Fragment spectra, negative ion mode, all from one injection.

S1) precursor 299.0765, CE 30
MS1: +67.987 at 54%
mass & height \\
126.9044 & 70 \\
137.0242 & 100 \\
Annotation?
Neutral losses: C6H10O5 to 137.0242. Likely formula C13H16O8 ([M-H]-, ion C13H15O8-). This scan alone may not settle the call. (p = 0.76). RT 137 s.
Ranked candidates for C13H16O8 [M-H]-: glucosyl salicylate, O=C(OC1OC(CO)C(O)C(O)C1O)c1ccccc1O 0.10 | O=C(O)c1cccc(OC2OC(CO)C(O)C(O)C2O)c1 0.03 | 1-(4-Hydroxybenzoyl)glucose, O=C(OC1OC(CO)C(O)C(O)C1O)c1ccc(O)cc1 0.03 | not listed 0.84

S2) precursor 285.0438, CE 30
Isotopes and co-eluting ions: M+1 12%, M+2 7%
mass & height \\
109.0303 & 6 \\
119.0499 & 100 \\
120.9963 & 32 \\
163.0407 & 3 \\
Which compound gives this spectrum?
Formula candidates: C14H10N2O3P- (100% of fragment height). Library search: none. RT 139 s.

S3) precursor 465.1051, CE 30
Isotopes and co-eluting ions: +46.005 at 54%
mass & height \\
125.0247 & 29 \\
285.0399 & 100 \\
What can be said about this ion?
Neutral losses: C6H12O6 to 285.0399. Fragment formulas: 285.0399 C15H9O6-, 125.0247 C6H5O3-. Ion formula probably C21H21O12-. (p = 0.76). RT 142 s.

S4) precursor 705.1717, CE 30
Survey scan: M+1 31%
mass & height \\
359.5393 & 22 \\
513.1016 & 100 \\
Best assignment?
Ion formula probably C32H33O18-. This scan alone may not settle the call. (p = 0.69). RT 143 s.
Ranked candidates for C32H34O18 [M-H]-: O=C(OC1CC(O)(C(=O)O)CC(O)C1O)C1=Cc2cc(O)c(O)cc2C(c2ccc(O)c(O)c2)C1C(=O)OC1CC(O)(C(=O)O)CC(O)C1O 0.25 | not listed 0.75

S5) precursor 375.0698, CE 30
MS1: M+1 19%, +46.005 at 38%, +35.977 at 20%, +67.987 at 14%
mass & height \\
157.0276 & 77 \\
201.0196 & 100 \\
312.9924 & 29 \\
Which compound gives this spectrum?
Likely Chlorogenic Acid, O=C(C=Cc1ccc(O)c(O)c1)OC1CC(O)(C(=O)O)CC(O)C1O or a close isomer (C16H18O9, [M+Na-2H]-). This ion alone may not settle the call. (p = 0.78). RT 144 s.

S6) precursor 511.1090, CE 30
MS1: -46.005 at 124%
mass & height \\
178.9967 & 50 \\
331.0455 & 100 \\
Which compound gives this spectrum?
Neutral losses: C6H12O6 to 331.0455. Ion formula C22H23O14-; adduct and structure open. This ion alone may not settle the call. (p = 0.97). RT 146 s.

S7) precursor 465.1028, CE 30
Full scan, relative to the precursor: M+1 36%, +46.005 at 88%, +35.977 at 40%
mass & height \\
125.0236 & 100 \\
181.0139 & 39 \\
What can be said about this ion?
Likely formula C21H22O12 ([M-H]-, ion C21H21O12-). This scan alone may not settle the call. (p = 0.78). RT 148 s.

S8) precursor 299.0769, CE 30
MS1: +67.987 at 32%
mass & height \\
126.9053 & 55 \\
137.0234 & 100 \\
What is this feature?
Neutral losses: C6H10O5 to 137.0234. Likely formula C13H16O8 ([M-H]-, ion C13H15O8-). This scan alone may not settle the call. (p = 0.90). RT 149 s.

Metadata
Species: Ipomoea batatas
Mass spectrometer: Shimadzu LCMS-9030
Study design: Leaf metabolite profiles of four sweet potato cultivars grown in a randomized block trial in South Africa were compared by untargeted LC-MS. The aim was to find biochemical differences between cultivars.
Sample metadata: method: reversed-phase C18, negative mode, Shimadzu LCMS-9030 qTOF; extract: 80% methanol; strain: Atacama; material: leaves; sample source: leaves Biological Replication
Dataset: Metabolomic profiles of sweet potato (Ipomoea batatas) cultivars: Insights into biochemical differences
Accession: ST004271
